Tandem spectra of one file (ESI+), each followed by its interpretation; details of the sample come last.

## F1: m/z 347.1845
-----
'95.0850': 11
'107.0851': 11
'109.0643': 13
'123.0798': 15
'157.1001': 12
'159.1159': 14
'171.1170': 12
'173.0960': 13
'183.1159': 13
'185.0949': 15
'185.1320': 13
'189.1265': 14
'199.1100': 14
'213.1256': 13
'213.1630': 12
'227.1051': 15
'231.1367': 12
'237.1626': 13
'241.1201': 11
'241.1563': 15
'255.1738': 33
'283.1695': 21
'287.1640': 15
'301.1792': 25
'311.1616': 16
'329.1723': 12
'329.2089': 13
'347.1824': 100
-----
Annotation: Losses from the precursor: CH2O2 to 301.1792, C2H4O2 to 287.1640, CH2O2 + H2O to 283.1695, C6H10O5 to 185.1320. By mass alone: 171.1170 C13H15+, 109.0643 C7H9O+, 107.0851 C8H11+, 95.0850 C7H11+. It comes off at 14.8 min.

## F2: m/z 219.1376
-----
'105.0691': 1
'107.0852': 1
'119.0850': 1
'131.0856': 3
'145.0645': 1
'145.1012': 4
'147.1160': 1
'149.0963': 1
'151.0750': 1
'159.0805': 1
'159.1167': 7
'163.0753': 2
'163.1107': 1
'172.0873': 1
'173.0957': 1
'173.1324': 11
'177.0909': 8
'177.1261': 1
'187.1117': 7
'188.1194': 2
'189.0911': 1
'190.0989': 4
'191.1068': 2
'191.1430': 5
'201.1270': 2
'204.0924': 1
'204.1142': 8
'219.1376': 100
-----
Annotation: Losses from the precursor: CH4O to 187.1117, C3H6 to 177.0909, CH2O2 to 173.1324, C2H4O2 to 159.1167. Composition C14H19O2+; not identified further. This scan alone may not settle the call. It comes off at 15.8 min.

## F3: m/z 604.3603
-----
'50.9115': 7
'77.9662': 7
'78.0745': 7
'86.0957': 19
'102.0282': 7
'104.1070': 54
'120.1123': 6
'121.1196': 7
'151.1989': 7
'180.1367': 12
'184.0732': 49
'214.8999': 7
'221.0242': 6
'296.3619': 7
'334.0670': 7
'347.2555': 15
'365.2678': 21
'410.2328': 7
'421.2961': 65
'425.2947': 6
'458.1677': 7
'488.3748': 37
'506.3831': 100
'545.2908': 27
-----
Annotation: Losses from the precursor: H3PO4 to 506.3831. Fragments: 506.3831 C30H52NO5+, 104.1070 C5H14NO+. Tentative composition C30H55NO9P+. Likely class: Glycerophospholipids. It comes off at 17.3 min.

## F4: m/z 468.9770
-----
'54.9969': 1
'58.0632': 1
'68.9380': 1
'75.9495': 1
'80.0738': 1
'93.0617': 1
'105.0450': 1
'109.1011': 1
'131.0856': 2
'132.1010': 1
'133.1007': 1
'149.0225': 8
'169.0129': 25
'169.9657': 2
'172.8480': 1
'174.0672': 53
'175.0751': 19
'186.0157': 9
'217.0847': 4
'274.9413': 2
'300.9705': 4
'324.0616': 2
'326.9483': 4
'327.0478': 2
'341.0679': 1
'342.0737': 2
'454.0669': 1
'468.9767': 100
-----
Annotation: No confident match or formula. It comes off at 17.7 min.

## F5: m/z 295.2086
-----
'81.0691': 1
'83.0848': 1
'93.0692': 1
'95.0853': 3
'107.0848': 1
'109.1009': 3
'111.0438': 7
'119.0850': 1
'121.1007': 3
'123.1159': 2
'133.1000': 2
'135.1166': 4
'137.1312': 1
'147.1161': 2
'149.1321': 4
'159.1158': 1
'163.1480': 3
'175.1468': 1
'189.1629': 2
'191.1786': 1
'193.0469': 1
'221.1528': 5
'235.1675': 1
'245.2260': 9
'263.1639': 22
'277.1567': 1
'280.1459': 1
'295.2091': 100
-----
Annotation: By mass alone: 163.1480 C12H19+, 149.1321 C11H17+, 135.1166 C10H15+, 121.1007 C9H13+, 109.1009 C8H13+. It comes off at 18.9 min.

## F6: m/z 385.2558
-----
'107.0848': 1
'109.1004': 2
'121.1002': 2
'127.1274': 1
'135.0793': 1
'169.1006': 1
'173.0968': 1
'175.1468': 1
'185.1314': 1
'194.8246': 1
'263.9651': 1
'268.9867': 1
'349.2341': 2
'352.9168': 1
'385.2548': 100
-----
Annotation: Losses from the precursor: 2 H2O to 349.2341. Fragment formulas: 121.1002 C9H13+, 109.1004 C8H13+. Tentative composition C19H38NaO6+. It comes off at 19.7 min.

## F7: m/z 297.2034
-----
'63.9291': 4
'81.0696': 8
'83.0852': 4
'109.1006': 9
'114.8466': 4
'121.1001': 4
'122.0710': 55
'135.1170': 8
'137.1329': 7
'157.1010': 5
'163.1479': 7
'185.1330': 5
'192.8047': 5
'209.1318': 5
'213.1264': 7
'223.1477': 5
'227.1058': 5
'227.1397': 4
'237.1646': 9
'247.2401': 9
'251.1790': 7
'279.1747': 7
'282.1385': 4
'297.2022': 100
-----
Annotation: By mass alone: 122.0710 C6H8N3+, 83.0852 C6H11+, 81.0696 C6H9+. It comes off at 19.9 min.

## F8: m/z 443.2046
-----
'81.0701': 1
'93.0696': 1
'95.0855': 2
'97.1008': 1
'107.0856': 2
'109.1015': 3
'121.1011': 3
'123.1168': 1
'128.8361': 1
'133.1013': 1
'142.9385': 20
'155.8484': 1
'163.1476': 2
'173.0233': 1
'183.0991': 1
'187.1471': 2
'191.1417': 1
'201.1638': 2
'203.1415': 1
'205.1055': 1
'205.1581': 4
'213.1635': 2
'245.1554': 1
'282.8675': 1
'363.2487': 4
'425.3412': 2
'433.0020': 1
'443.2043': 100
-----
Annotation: Losses from the precursor: SO3 to 363.2487. By mass alone: 163.1476 C12H19+, 121.1011 C9H13+, 109.1015 C8H13+, 107.0856 C8H11+, 95.0855 C7H11+. It comes off at 20.0 min.

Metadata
Source given for the study: environmental samples
Acquired on: Q Exactive
Preparation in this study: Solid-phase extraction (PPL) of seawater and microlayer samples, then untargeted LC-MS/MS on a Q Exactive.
Extract: solid-phase extraction (PPL)
Material: dissolved organic matter
Setting: seaspray mesocosm
Study: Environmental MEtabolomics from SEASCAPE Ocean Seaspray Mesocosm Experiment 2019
